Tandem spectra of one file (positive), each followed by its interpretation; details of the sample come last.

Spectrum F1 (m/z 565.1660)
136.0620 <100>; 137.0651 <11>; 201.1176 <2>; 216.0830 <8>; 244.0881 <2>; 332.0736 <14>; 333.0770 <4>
Likely formula C20H25N10O8P ([M+H]+, ion C20H26N10O8P+). Likely class: Purine nucleotides. A better scan would help confirm this. Eluted at 146 s.
Structure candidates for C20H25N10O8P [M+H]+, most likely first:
- 24% dApdA, Nc1ncnc2c1ncn2C1CC(O)C(COP(=O)(O)OC2CC(n3cnc4c(N)ncnc43)OC2CO)O1
- 17% Nc1ncnc2c1ncn2C1CC(O)C(COP(=O)(O)OCC2OC(n3cnc4c(N)ncnc43)CC2O)O1
- 59% none of these

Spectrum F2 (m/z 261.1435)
84.0452 <100> <C4H6NO+>; 85.0282 <3>; 85.0423 <3>; 86.0980 <25> <C5H12N+>; 87.1012 <8>; 95.0609 <3>; 102.0555 <7> <C4H8NO2+>; 114.0565 <19> <C5H8NO2+>; 118.0659 <4> <C8H8N+>; 130.0470 <5>; 132.1134 <2>; 134.0932 <3>; 142.0493 <19> <C6H8NO3+>; 151.1278 <2>; 152.1071 <10> <C9H14NO+>; 156.0667 <7> <C7H10NO3+>; 169.0870 <5> <C9H13O3+>; 198.1110 <2>
[M+H]+ of C11H20N2O5; probably gamma-Glutamylleucine, CC(C)CC(NC(=O)CCC(N)C(=O)O)C(=O)O or a near isomer. Likely class: Carboxylic acids and derivatives. Eluted at 143 s.
Structure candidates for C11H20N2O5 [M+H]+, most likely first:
- 46% gamma-Glutamylleucine, CC(C)CC(NC(=O)CCC(N)C(=O)O)C(=O)O
- 5% gamma-Glu-Ile, CCC(C)C(NC(=O)CCC(N)C(=O)O)C(=O)O
- 4% CC(C)CC(NC(CCC(N)=O)C(=O)O)C(=O)O
- 3% Glu-Leu, CC(C)CC(NC(=O)C(N)CCC(=O)O)C(=O)O
- 42% none of these

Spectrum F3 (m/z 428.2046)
86.1006 <11>; 104.1073 <37> <C5H14NO+>; 110.0738 <16>; 116.0700 <18> <C5H10NO2+>; 131.0811 <6>; 136.0783 <6>; 156.0750 <6>; 184.0739 <100>; 187.0759 <7> <C12H11O2+>; 201.1215 <10>; 213.1230 <8> <C8H22O4P+>; 215.1409 <9> <C15H19O+>; 217.1147 <9>; 229.1532 <22>; 242.1516 <10>; 255.1101 <9>; 316.1440 <7>; 428.2105 <12>
Likely the lipid LPC 9:1;O2 (C17H34NO9P, [M+H]+). A better scan would help confirm this. Eluted at 200 s.

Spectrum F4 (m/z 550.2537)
120.0692 <13>; 129.1042 <16>; 130.0837 <9>; 153.1027 <8> <C8H13N2O+>; 156.0797 <7> <C11H10N+>; 171.1224 <7> <C7H15N4O+>; 177.0558 <14> <C10H9O3+>; 181.0952 <7>; 187.1070 <100> <C8H15N2O3+>; 188.1113 <17>; 199.1093 <6>; 218.0823 <6> <C12H12NO3+>; 235.1077 <50> <C12H15N2O3+>; 236.1088 <8>; 258.1476 <14>; 263.1018 <8> <C13H15N2O4+>; 288.1494 <10>; 318.1427 <6>
Likely formula C25H35N5O9 ([M+H]+, ion C25H36N5O9+). Likely class: Polypeptides. A better scan would help confirm this. Eluted at 181 s.
Structure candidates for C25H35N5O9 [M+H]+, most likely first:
- 17% CC(NC(=O)C1CCCN1C(=O)C(NC(=O)C(Cc1ccccc1)NC(=O)C(N)CC(=O)O)C(C)O)C(=O)O (in silico)
- 83% none of these

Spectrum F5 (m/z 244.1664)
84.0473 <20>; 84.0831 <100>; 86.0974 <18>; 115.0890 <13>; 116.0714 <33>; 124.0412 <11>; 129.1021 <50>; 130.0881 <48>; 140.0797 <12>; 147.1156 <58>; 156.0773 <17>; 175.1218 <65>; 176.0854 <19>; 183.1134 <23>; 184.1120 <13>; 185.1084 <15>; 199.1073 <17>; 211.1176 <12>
Tentative composition C11H22N3O3+. A better scan would help confirm this. Much of the strong signal is not assigned to this ion. Eluted at 224 s.

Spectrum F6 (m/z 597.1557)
97.0290 <11> <C5H5O2+>; 122.0296 <4>; 129.0629 <6>; 136.0620 <100>; 137.0603 <14>; 152.0569 <70>; 153.0580 <7>; 181.0513 <5>; 188.0695 <12>; 205.0907 <4>; 250.1003 <7>; 268.1014 <16>; 330.0675 <9>; 344.0461 <4>; 348.0725 <15>; 397.1703 <4>; 462.1026 <10>; 463.1126 <4>
Tentative composition C20H26N10O10P+. Likely class: Purine nucleotides. Eluted at 141 s.
Structure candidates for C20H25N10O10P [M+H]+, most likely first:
- 23% Nc1ncnc2c1ncn2C1OC(COP(=O)(O)OC2C(CO)OC(n3cnc4c(N)ncnc43)C2O)C(O)C1O
- 7% Nc1ncnc2c1ncn2C1OC(COP(=O)(O)OC2C(O)C(CO)OC2n2cnc3c(N)ncnc32)C(O)C1O
- 70% none of these

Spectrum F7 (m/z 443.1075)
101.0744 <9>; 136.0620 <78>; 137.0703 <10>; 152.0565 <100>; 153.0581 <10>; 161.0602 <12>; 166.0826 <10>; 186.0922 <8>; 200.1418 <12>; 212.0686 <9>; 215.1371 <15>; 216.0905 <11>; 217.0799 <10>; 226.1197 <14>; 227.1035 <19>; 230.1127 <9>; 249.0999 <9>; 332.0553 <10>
Ranked ion formulas (unconfirmed): C21H19N2O9+, score 0.08. Eluted at 154 s.

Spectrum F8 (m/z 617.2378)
116.0736 <3>; 143.0848 <3>; 145.0292 <14> <C9H5O2+>; 147.1172 <2>; 149.0609 <3>; 167.0773 <3>; 175.1223 <6> <C11H15N2+>; 177.0564 <100> <C10H9O3+>; 178.0624 <14>; 179.0669 <4>; 181.0949 <3>; 215.1369 <3>; 265.1545 <4> <C14H21N2O3+>; 297.1026 <2>; 343.1662 <3>; 413.9788 <2>; 424.1757 <3>; 475.9885 <3>
Likely formula C30H36N2O12 ([M+H]+, ion C30H37N2O12+). Eluted at 212 s.
Structure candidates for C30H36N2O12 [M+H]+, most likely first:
- 20% COc1cc(C=CC(=O)NCCCCNC(=O)C=Cc2ccc(OC3OC(C(=O)O)C(O)C(O)C3O)c(OC)c2)ccc1O (in silico)
- 80% none of these

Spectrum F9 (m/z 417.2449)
86.0984 <73>; 102.0525 <10>; 115.0874 <17> <C5H11N2O+>; 116.0703 <23> <C5H10NO2+>; 120.0638 <10>; 130.0946 <21>; 136.0619 <11>; 138.0941 <15>; 143.1134 <12>; 155.0854 <10> <C12H11+>; 156.1120 <24> <C7H14N3O+>; 158.0916 <35> <C6H12N3O2+>; 173.1282 <30> <C8H17N2O2+>; 175.1177 <100> <C6H15N4O2+>; 197.1255 <18> <C5H17N4O4+>; 205.0681 <9>; 271.1783 <25> <C12H23N4O3+>; 417.2421 <49> <C17H33N6O6+ (precursor)>
Likely formula C17H32N6O6 ([M+H]+, ion C17H33N6O6+). Likely class: Polypeptides. Eluted at 144 s.

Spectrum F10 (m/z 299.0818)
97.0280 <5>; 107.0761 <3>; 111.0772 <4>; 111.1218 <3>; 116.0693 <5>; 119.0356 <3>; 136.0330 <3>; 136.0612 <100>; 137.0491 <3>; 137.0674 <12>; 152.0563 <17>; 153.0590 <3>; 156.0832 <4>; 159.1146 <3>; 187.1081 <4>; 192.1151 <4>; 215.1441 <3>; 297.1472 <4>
By mass alone: 116.0693 C5H10NO2+. Ranked ion formulas (unconfirmed): C11H15N4O4S+, score 0.14. Eluted at 139 s.

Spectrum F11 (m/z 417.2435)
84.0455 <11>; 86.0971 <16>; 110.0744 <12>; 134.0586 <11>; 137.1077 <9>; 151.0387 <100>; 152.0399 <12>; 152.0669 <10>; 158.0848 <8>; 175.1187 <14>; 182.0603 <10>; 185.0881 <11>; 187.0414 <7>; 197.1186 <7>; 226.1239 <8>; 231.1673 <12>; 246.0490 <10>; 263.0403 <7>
By mass alone: 86.0971 C5H12N+, 84.0455 C4H6NO+. Possible markers: 86.0971 (leucine or isoleucine immonium). Eluted at 176 s.

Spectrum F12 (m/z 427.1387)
84.0449 <8> <C4H6NO+>; 97.0285 <17> <C5H5O2+>; 98.0651 <9>; 110.0726 <10>; 118.0330 <10> <C4H8NOS+>; 120.0848 <16> <C5H14NS+>; 128.0962 <11>; 136.0606 <100>; 137.0677 <15>; 144.0655 <33> <C6H10NO3+>; 160.0822 <10>; 178.0782 <14>; 188.0679 <13>; 200.0406 <8> <C5H6N5O4+>; 223.1119 <9>; 227.1079 <8>; 255.1499 <11> <C13H23N2OS+>; 425.2430 <15>
Likely formula C16H22N6O6S ([M+H]+, ion C16H23N6O6S+). Likely class: 5'-deoxyribonucleosides. A better scan would help confirm this. Eluted at 152 s.
Structure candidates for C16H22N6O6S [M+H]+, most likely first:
- 19% CC(=O)NC(CCSCC1OC(n2cnc3c(N)ncnc32)C(O)C1O)C(=O)O (in silico)
- 81% none of these

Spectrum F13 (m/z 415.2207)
86.0996 <9>; 87.1214 <8>; 136.0642 <15>; 155.0793 <11>; 156.1037 <18> <C8H14NO2+>; 159.1065 <8>; 162.0402 <12> <C5H8NO5+>; 178.0792 <9>; 181.0897 <9>; 183.1118 <17> <C9H15N2O2+>; 184.1023 <8>; 186.0874 <10>; 187.1083 <100> <C8H15N2O3+>; 188.1070 <8> <C12H14NO+>; 199.1057 <9> <C9H15N2O3+>; 201.1256 <48>; 209.0929 <10> <C10H13N2O3+>; 229.1574 <9> <C16H21O+>
Likely formula C23H30N2O5 ([M+H]+, ion C23H31N2O5+). A better scan would help confirm this. Eluted at 163 s.

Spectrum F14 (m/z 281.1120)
91.0549 <13> <C7H7+>; 98.0618 <6> <C5H8NO+>; 103.0557 <26> <C8H7+>; 104.0608 <10>; 107.0470 <14> <C2H7N2O3+>; 110.0371 <6>; 110.0780 <8>; 112.0484 <7>; 119.0455 <8> <C3H7N2O3+>; 120.0807 <100> <C8H10N+>; 131.0498 <10> <C9H7O+>; 136.0771 <12> <C8H10NO+>; 146.0374 <6>; 146.0608 <9> <C9H8NO+>; 152.0550 <28> <C4H10NO5+>; 154.0600 <6>; 189.0990 <6>; 215.0536 <7>
Likely formula C13H16N2O5 ([M+H]+, ion C13H17N2O5+). Likely class: Carboxylic acids and derivatives. Eluted at 142 s.
Structure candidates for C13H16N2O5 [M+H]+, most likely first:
- 23% H-phe-asp-oh, NC(Cc1ccccc1)C(=O)NC(CC(=O)O)C(=O)O
- 4% Asp-Phe, NC(CC(=O)O)C(=O)NC(Cc1ccccc1)C(=O)O
- 3% CC(NC(=O)NC(Cc1ccccc1)C(=O)O)C(=O)O (in silico)
- 70% none of these

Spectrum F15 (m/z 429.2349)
101.0610 <13> <C5H9O2+>; 112.0502 <8> <C4H6N3O+>; 116.0756 <10>; 120.0832 <8>; 129.1006 <8> <C6H13N2O+>; 141.0669 <8> <C6H9N2O2+>; 153.0570 <8>; 167.0796 <15>; 169.0937 <10>; 185.0923 <30> <C8H13N2O3+>; 187.1083 <8> <C8H15N2O3+>; 197.1268 <11> <C10H17N2O2+>; 201.1236 <16> <C9H17N2O3+>; 213.1188 <8> <C5H17N4O5+>; 214.0916 <12> <C6H16NO7+>; 215.1393 <100> <C10H19N2O3+>; 216.1408 <22>; 295.1267 <10>
Tentative composition C19H33N4O7+. A better scan would help confirm this. Eluted at 164 s.

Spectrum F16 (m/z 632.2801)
86.0958 <10> <C5H12N+>; 102.0567 <53> <C4H8NO2+>; 144.0673 <17>; 172.0611 <100>; 173.0638 <10>; 187.1076 <19> <C8H15N2O3+>; 188.0747 <11>; 203.1384 <20> <C9H19N2O3+>; 213.0848 <9>; 215.1405 <19>; 231.0956 <26>; 241.0827 <38> <C10H13N2O5+>; 243.1325 <12>; 259.0925 <91> <C10H15N2O6+>; 260.0920 <16>; 301.1027 <89>; 302.1088 <14>; 430.1475 <24> <C17H24N3O10+>
Tentative composition C26H42N5O13+. Eluted at 188 s.
Structure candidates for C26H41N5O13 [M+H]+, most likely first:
- 8% CC(=O)NC(CCC(=O)O)C(=O)NC(CCC(=O)O)C(=O)NC(CCC(=O)O)C(=O)NC(CC(C)C)C(=O)NC(C)C(=O)O (in silico)
- 3% CCC(C)C(NC(=O)C(CCC(=O)O)NC(=O)C(CCC(=O)O)NC(=O)C(CCC(=O)O)NC(C)=O)C(=O)NC(C)C(=O)O (in silico)
- 89% none of these

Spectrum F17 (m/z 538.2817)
120.0737 <7>; 133.1056 <10> <C7H17S+>; 147.1150 <8>; 148.0042 <100>; 149.9997 <8>; 157.0956 <8>; 185.0899 <8>; 187.1104 <8>; 200.0924 <8> <C9H14NO4+>; 337.2594 <13>; 338.2532 <10>; 413.2641 <11> <C24H38NaO4+>; 502.2615 <12>; 518.2300 <14>; 520.2689 <22> <C26H43NNaO6S+>; 521.2659 <11>; 536.2444 <8>; 538.2814 <9> <C26H45NNaO7S+ (precursor)>
Likely formula C26H45NO7S ([M+Na]+, ion C26H45NNaO7S+). Likely class: Steroids and steroid derivatives. Eluted at 240 s.
Structure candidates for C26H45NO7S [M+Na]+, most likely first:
- 9% taurohyocholic acid, CC(CCC(=O)NCCS(=O)(=O)O)C1CCC2C3C(O)C(O)C4CC(O)CCC4(C)C3CCC12C
- 4% CC(CCC(=O)NCCS(=O)(=O)O)C1CCC2C3(O)CCC4CC(O)CCC4(C)C3CC(O)C12C
- 87% none of these

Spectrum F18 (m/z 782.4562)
337.2522 <6>; 355.2630 <5>; 462.2687 <27>; 463.2692 <7>; 480.2802 <100>; 481.2789 <15>; 482.2794 <8>; 496.2821 <4>; 497.2816 <4> <C23H45O9S+>; 498.2941 <26>; 499.2933 <6>; 514.2861 <7> <C26H44NO7S+>; 516.3037 <10> <C26H46NO7S+>; 517.3137 <4>; 532.2930 <8>; 533.3217 <9>; 538.2880 <30> <C28H44NO7S+>; 539.2750 <5>
Tentative composition C41H68NO11S+. A better scan would help confirm this. Eluted at 246 s.
Structure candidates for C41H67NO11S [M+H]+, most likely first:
- 9% CC(CCC(=O)NCCS(=O)(=O)O)C1CCC2C3C(OC4OC5OC6(C)CCC7C(C)CCC(C4C)C57OO6)CC4CC(O)CCC4(C)C3CC(O)C12C
- 9% CC(CCC(=O)NCCS(=O)(=O)O)C1CCC2C3C(O)CC4CC(OC5OC6OC7(C)CCC8C(C)CCC(C5C)C68OO7)CCC4(C)C3CC(O)C12C
- 7% CC(CCC(=O)NCCS(=O)(=O)O)C1CCC2C3C(O)C(O)C4CC(OC5OC6OC7(C)CCC8C(C)CCC(C5C)C68OO7)CCC4(C)C3CCC12C
- 75% none of these

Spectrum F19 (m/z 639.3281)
120.0823 <16> <C8H10N+>; 215.1415 <28>; 218.1046 <19>; 249.1271 <22> <C18H17O+>; 251.1389 <22> <C13H19N2O3+>; 263.1418 <100>; 265.1567 <47>; 279.1405 <35>; 293.1499 <32> <C15H21N2O4+>; 295.1663 <53>; 296.1680 <16>; 297.1472 <19>; 313.1756 <50> <C15H25N2O5+>; 323.1651 <21> <C21H23O3+>; 331.1904 <39>; 341.1839 <19>; 359.1777 <19>; 506.2460 <16> <C25H36N3O8+>
Tentative composition C30H47N4O11+. A better scan would help confirm this. Eluted at 240 s.

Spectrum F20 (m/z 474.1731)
132.0462 <11> <C8H6NO+>; 151.0603 <3>; 194.0643 <4>; 201.1239 <4>; 229.1209 <3>; 231.1002 <3>; 242.0864 <3>; 259.1159 <15>; 260.1226 <3>; 284.1139 <13>; 285.1183 <3>; 302.1254 <28>; 303.1303 <5>; 327.1190 <42>; 328.1221 <9>; 345.1304 <100> <C15H17N6O4+>; 346.1306 <16>; 347.1410 <3>
[M+H]+ of C20H23N7O7, probably Folinic acid, Nc1nc(=O)c2c([nH]1)NCC(CNc1ccc(C(=O)NC(CCC(=O)O)C(=O)O)cc1)N2C=O. Likely class: Carboxylic acids and derivatives. Eluted at 158 s.
Structure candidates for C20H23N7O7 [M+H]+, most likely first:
- 74% Folinic acid, Nc1nc(=O)c2c([nH]1)NCC(CNc1ccc(C(=O)NC(CCC(=O)O)C(=O)O)cc1)N2C=O
- 5% CN1C(=O)c2nc(N)nc(=O)n2CC1CNc1ccc(C(=O)NC(CCC(=O)O)C(=O)O)cc1
- 3% 10-Formyltetrahydrofolate, Nc1nc2c(c(=O)[nH]1)NC(CN(C=O)c1ccc(C(=O)NC(CCC(=O)O)C(=O)O)cc1)CN2
- 18% none of these

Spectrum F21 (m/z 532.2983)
126.0231 <42> <C2H8NO3S+>; 157.1026 <20>; 159.1177 <19> <C12H15+>; 175.1190 <37>; 197.1317 <26> <C15H17+>; 208.0624 <32>; 209.1303 <18> <C16H17+>; 211.1475 <28> <C16H19+>; 225.1635 <23> <C17H21+>; 227.1456 <50>; 235.1482 <24> <C18H19+>; 253.1574 <32> <C18H21O+>; 317.2285 <53>; 318.2304 <27> <C16H32NO5+>; 335.2367 <100>; 336.2426 <35>; 353.2470 <22>; 460.2494 <35> <C26H38NO4S+>
Tentative composition C26H46NO8S+. Eluted at 228 s.

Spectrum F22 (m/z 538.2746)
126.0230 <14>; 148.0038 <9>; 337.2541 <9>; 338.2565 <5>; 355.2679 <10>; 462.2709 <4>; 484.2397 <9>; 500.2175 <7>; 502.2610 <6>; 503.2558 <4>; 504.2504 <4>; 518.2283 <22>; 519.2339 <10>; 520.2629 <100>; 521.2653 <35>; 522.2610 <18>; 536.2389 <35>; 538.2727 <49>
Tentative composition C26H45NNaO7S+. A better scan would help confirm this. Eluted at 232 s.

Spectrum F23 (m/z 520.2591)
102.0555 <74> <C4H8NO2+>; 113.0703 <12> <C5H9N2O+>; 120.0665 <10> <C4H10NO3+>; 141.0654 <91> <C6H9N2O2+>; 145.0605 <11> <C5H9N2O3+>; 159.0765 <23> <C6H11N2O3+>; 174.0578 <12>; 197.1280 <31> <C10H17N2O2+>; 215.1394 <37> <C10H19N2O3+>; 218.1456 <10>; 225.1244 <10> <C11H17N2O3+>; 233.1481 <10> <C10H21N2O4+>; 242.1160 <15>; 243.1347 <15> <C11H19N2O4+>; 259.1009 <15>; 270.1067 <100>; 271.1089 <11>; 288.1187 <24> <C11H18N3O6+>
Likely formula C21H37N5O10 ([M+H]+, ion C21H38N5O10+). Eluted at 153 s.

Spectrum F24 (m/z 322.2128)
84.0808 <6> <C5H10N+>; 97.0825 <5>; 150.1166 <8>; 151.1238 <100> <C9H15N2+>; 152.1237 <7>; 177.1394 <6> <C11H17N2+>; 219.1835 <7> <C14H23N2+>; 220.1862 <5>; 234.1977 <6> <C14H24N3+>; 235.1784 <44> <C14H23N2O+>; 236.1833 <6>; 236.2182 <4>; 276.2055 <8> <C16H26N3O+>; 277.2172 <5>; 278.2216 <32> <C16H28N3O+>; 279.2273 <6>; 280.2003 <14> <C15H26N3O2+>; 322.2121 <26> <C17H28N3O3+ (precursor)>
Likely formula C17H27N3O3 ([M+H]+, ion C17H28N3O3+). A better scan would help confirm this. Eluted at 170 s.

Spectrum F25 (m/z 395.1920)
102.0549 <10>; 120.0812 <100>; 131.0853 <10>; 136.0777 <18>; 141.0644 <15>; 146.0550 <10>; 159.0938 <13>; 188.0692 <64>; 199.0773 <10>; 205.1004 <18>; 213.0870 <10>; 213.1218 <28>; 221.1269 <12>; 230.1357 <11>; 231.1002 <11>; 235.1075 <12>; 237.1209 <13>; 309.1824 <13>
By mass alone: 102.0549 C4H8NO2+. Eluted at 162 s.

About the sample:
Organism or sample type: Mus musculus
Mass spectrometer: maXis
Preparation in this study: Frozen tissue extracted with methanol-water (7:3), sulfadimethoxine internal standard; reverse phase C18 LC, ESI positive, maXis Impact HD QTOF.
Sample: health: healthy; material: ileum; background: antibiotic treated (ampicillin, vancomycin, neomycin, metronidazole); method: C18 reverse phase, ESI positive, maXis Impact HD; extract: methanol-water (7:3); treatment: gavage of Tyrosocholic acid
Data set: Antibiotic Mice All Tissue
Repository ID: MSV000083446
